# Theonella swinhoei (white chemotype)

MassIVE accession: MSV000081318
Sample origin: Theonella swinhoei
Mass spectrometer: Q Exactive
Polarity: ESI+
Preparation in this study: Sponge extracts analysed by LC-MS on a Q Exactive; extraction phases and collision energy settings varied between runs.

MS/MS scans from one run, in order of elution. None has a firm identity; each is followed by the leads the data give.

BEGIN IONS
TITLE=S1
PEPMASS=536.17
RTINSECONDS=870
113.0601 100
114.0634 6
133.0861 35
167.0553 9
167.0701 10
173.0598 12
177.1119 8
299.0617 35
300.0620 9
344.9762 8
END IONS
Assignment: Reads as siloxane background ion. (p = 0.95)

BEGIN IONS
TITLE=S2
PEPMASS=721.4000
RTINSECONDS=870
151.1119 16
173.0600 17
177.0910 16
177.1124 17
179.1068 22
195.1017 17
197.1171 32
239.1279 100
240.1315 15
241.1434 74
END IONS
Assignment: Unassigned.

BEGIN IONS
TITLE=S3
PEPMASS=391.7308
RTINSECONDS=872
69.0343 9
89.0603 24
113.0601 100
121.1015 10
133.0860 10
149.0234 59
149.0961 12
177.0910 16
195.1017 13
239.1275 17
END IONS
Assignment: By mass alone: 121.1015 C9H13+, 113.0601 C6H9O2+, 89.0603 C4H9O2+, 69.0343 C4H5O+.

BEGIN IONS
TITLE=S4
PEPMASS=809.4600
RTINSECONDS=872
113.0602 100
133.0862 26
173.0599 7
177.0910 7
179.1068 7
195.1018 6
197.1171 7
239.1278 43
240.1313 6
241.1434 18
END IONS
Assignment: By mass alone: 113.0602 C6H9O2+.

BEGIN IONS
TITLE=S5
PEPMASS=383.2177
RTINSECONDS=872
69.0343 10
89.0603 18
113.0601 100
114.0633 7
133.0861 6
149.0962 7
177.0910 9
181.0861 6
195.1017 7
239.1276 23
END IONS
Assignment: By mass alone: 113.0601 C6H9O2+, 89.0603 C4H9O2+, 69.0343 C4H5O+.

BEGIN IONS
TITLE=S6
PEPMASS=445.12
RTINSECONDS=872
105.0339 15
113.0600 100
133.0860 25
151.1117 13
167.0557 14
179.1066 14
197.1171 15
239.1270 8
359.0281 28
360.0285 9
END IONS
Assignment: Reads as siloxane background ion. This scan alone may not settle the call. (p = 0.93)

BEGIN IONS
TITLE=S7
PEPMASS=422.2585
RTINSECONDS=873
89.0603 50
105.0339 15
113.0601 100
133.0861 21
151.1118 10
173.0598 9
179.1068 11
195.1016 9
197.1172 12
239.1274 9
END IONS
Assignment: By mass alone: 113.0601 C6H9O2+, 89.0603 C4H9O2+.

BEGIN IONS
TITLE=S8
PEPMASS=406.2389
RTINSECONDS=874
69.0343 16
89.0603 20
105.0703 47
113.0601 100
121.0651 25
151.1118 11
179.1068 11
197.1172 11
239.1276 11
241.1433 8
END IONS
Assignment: By mass alone: 121.0651 C8H9O+, 113.0601 C6H9O2+, 105.0703 C8H9+, 89.0603 C4H9O2+, 69.0343 C4H5O+.

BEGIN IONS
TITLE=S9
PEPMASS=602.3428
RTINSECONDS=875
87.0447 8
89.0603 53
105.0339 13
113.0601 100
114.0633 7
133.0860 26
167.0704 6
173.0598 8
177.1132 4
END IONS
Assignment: By mass alone: 113.0601 C6H9O2+, 89.0603 C4H9O2+, 87.0447 C4H7O2+.

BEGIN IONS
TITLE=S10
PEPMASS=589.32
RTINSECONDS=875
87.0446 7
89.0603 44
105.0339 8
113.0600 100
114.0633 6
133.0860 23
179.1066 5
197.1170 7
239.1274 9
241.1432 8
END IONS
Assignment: By mass alone: 113.0600 C6H9O2+, 89.0603 C4H9O2+, 87.0446 C4H7O2+.

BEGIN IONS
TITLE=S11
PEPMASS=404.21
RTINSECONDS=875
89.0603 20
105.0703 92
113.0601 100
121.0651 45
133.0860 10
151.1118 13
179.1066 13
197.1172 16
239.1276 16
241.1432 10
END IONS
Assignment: By mass alone: 121.0651 C8H9O+, 113.0601 C6H9O2+, 105.0703 C8H9+, 89.0603 C4H9O2+.

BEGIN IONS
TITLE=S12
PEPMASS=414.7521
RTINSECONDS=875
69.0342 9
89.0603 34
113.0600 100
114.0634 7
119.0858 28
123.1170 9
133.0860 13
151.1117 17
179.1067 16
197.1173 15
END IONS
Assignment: By mass alone: 123.1170 C9H15+, 119.0858 C9H11+, 113.0600 C6H9O2+, 89.0603 C4H9O2+, 69.0342 C4H5O+.

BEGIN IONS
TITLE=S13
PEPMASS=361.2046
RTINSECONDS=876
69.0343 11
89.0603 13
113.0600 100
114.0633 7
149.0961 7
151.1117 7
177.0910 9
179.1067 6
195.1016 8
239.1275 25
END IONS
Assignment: By mass alone: 113.0600 C6H9O2+, 89.0603 C4H9O2+, 69.0343 C4H5O+.

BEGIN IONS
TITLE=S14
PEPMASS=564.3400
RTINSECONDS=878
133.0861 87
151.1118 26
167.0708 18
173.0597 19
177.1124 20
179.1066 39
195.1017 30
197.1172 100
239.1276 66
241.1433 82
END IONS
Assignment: No annotation.

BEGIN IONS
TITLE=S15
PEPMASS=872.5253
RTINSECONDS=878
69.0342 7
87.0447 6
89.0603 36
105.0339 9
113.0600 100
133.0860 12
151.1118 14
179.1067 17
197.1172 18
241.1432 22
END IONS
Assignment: By mass alone: 113.0600 C6H9O2+, 89.0603 C4H9O2+, 87.0447 C4H7O2+, 69.0342 C4H5O+.

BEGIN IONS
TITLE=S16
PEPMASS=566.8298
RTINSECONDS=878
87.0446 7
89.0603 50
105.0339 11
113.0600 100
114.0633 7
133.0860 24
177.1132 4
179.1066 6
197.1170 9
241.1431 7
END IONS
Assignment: By mass alone: 113.0600 C6H9O2+, 89.0603 C4H9O2+, 87.0446 C4H7O2+.

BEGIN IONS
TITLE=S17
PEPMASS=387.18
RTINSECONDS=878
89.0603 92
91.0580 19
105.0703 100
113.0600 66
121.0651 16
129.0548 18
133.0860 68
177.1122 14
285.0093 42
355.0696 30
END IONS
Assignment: By mass alone: 121.0651 C8H9O+, 113.0600 C6H9O2+, 105.0703 C8H9+, 89.0603 C4H9O2+.

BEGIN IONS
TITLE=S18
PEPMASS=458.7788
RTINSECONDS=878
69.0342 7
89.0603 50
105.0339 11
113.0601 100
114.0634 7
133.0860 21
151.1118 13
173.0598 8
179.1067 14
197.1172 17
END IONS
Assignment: By mass alone: 113.0601 C6H9O2+, 89.0603 C4H9O2+, 69.0342 C4H5O+.

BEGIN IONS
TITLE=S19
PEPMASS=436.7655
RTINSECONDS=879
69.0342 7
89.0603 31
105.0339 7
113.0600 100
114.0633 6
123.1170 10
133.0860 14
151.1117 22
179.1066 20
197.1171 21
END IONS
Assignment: By mass alone: 123.1170 C9H15+, 113.0600 C6H9O2+, 89.0603 C4H9O2+, 69.0342 C4H5O+.

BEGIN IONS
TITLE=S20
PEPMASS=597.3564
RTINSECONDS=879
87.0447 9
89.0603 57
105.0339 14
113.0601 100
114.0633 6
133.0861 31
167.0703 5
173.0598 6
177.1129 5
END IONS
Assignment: By mass alone: 113.0601 C6H9O2+, 89.0603 C4H9O2+, 87.0447 C4H7O2+.

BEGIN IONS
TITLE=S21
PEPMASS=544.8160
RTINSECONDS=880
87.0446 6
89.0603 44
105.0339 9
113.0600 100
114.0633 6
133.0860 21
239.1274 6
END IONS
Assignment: By mass alone: 113.0600 C6H9O2+, 89.0603 C4H9O2+, 87.0446 C4H7O2+.

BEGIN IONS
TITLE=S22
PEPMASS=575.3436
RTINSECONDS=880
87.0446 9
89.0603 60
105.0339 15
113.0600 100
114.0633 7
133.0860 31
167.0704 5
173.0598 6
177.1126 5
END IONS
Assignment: By mass alone: 113.0600 C6H9O2+, 89.0603 C4H9O2+, 87.0446 C4H7O2+.

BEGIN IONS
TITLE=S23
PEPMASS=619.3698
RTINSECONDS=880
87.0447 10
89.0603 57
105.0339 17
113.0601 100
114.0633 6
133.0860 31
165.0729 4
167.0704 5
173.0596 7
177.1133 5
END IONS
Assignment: By mass alone: 113.0601 C6H9O2+, 89.0603 C4H9O2+, 87.0447 C4H7O2+.

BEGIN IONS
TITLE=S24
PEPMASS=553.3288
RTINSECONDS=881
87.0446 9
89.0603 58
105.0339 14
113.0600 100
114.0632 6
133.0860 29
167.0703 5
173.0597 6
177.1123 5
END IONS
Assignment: By mass alone: 113.0600 C6H9O2+, 89.0603 C4H9O2+, 87.0446 C4H7O2+.

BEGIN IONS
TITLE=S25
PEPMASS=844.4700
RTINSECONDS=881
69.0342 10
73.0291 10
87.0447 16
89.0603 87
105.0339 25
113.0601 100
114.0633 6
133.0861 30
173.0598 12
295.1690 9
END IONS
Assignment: By mass alone: 113.0601 C6H9O2+, 89.0603 C4H9O2+, 87.0447 C4H7O2+, 73.0291 C3H5O2+, 69.0342 C4H5O+.

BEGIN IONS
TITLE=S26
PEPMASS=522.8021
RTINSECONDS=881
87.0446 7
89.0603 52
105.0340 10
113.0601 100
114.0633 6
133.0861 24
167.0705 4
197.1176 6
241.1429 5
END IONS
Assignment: By mass alone: 113.0601 C6H9O2+, 89.0603 C4H9O2+, 87.0446 C4H7O2+.

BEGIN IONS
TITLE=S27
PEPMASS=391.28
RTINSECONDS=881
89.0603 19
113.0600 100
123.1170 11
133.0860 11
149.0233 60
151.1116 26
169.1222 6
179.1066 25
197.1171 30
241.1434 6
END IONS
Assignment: By mass alone: 123.1170 C9H15+, 113.0600 C6H9O2+, 89.0603 C4H9O2+.

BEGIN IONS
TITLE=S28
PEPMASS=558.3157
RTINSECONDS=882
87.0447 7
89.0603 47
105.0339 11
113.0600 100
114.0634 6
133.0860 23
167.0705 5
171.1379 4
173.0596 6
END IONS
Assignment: By mass alone: 113.0600 C6H9O2+, 89.0603 C4H9O2+, 87.0447 C4H7O2+.

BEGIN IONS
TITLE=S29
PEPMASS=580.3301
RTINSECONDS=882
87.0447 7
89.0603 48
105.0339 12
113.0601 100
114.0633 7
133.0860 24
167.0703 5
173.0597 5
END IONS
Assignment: By mass alone: 113.0601 C6H9O2+, 89.0603 C4H9O2+, 87.0447 C4H7O2+.

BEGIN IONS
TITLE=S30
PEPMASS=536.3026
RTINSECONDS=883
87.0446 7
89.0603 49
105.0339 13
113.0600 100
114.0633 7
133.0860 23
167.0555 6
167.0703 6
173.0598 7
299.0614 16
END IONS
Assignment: By mass alone: 113.0600 C6H9O2+, 89.0603 C4H9O2+, 87.0446 C4H7O2+.
